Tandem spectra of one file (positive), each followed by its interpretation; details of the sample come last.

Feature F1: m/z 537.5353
strong (>30%): 282.2789 [C18H36NO+]
medium (5-30%): 254.2478 [C16H32NO+] 281.2949 [C18H37N2+] 299.3051 [C18H39N2O+] 310.3102 [C20H40NO+] 537.5359 [C34H69N2O2+ precursor]
weak (<5%): 253.2643 505.1020
Annotation?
[M+H]+ of C34H68N2O2; a weak lead is N-[2-(hexadecanoylamino)ethyl]hexadecanamide, CCCCCCCCCCCCCCCC(=O)NCCNC(=O)CCCCCCCCCCCCCCC or something close to it. RT = 11.1 min.
Possible structures for C34H68N2O2 [M+H]+ (probability): 0.57 N-[2-(hexadecanoylamino)ethyl]hexadecanamide, CCCCCCCCCCCCCCCC(=O)NCCNC(=O)CCCCCCCCCCCCCCC; 0.04 CCCCCCCCCCCCCCCCCC(=O)NCCNC(=O)CCCCCCCCCCCCC (in silico); 0.39 other

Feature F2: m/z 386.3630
strong (>30%): 87.0442 [C4H7O2+] 121.0648 [C8H9O+] 177.1270 [C12H17O+] 207.1017
medium (5-30%): 81.0703 [C6H9+] 89.0599 95.0855 [C7H11+] 105.0334 109.1010 [C8H13+] 133.0860 133.1018 263.1641 313.1631 330.1560
weak (<5%): 76.9222 96.9829 119.0852 [C9H11+]
Identity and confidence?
Ion formula probably C23H48NO3+. RT = 11.1 min

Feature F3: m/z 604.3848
strong (>30%): 87.0441 [C4H7O2+] 177.1274 [C12H17O+ (*Cc1cc(C)c(O)c(C(C)(C)C)c1)] 207.1016 [C12H15O3+] 263.1640 [C16H23O3+ (*CCOC(=O)CCc1cc(C)c(O)c(C(C)(C)C)c1)]
medium (5-30%): 121.0648 [C8H9O+] 163.0753 [C10H11O2+] 219.1386 [C14H19O2+ (*C(=O)CCc1cc(C)c(O)c(C(C)(C)C)c1)]
weak (<5%): 475.2321
What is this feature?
[M+NH4]+ of C34H50O8, probably Cc1cc(CCC(=O)OCCOCCOCCOC(=O)CCc2cc(C)c(O)c(C(C)(C)C)c2)cc(C(C)(C)C)c1O. RT = 11.1 min.
Possible structures for C34H50O8 [M+NH4]+ (probability): 0.85 Cc1cc(CCC(=O)OCCOCCOCCOC(=O)CCc2cc(C)c(O)c(C(C)(C)C)c2)cc(C(C)(C)C)c1O; 0.15 other

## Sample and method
Source given for the study: environmental samples
MS platform: Q Exactive
Preparation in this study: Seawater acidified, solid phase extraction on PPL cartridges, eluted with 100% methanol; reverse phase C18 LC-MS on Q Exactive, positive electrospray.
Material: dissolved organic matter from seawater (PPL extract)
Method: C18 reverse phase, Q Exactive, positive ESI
Extract: solid phase extraction (PPL), methanol
Dataset: Lab ETNP 2017 and 2018
